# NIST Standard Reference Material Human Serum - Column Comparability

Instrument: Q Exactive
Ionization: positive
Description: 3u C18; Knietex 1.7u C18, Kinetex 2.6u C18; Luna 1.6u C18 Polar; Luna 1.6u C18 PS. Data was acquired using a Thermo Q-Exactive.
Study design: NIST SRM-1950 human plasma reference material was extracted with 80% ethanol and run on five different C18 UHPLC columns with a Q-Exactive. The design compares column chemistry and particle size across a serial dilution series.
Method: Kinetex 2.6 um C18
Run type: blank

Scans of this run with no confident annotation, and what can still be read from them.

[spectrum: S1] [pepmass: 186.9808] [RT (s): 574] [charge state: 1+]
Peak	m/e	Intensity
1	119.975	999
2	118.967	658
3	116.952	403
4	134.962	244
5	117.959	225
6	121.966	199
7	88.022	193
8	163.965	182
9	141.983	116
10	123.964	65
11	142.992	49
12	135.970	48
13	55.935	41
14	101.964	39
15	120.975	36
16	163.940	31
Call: Reads as inorganic or metal-containing ion.

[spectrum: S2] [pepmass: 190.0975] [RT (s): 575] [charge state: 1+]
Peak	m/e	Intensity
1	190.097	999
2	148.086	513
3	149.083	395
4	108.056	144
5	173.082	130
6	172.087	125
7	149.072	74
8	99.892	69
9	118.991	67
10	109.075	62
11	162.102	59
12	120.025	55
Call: Ion formula probably C10H12N3O+.
Structure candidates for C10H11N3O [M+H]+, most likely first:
- 0.06 N-(2-methyl-1H-benzimidazol-4-yl)acetamide, CC(=O)Nc1cccc2[nH]c(C)nc12
- 0.05 N-(1-methylbenzimidazol-4-yl)acetamide, CC(=O)Nc1cccc2c1ncn2C
- 0.89 not listed
Assigned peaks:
- 190.097 C10H12N3O+ precursor
- 172.087 C10H10N3+ loss of H2O
- 162.102 C9H12N3+ loss of CO
- 149.083 C9H11NO+•
- 149.072 C8H9N2O+ loss of C2H3N
- 148.086 C8H10N3+ loss of C2H2O
- 109.075 C6H9N2+ loss of C4H3NO
- 108.056 C5H6N3+ loss of C5H6O

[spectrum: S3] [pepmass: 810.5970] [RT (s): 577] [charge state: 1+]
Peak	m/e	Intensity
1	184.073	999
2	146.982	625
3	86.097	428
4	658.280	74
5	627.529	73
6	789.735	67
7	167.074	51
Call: Likely formula C46H84NO8P ([M+H]+, ion C46H85NO8P+). A better scan would help confirm this.
Assigned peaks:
- 184.073 C5H15NO4P+
- 86.097 C5H12N+
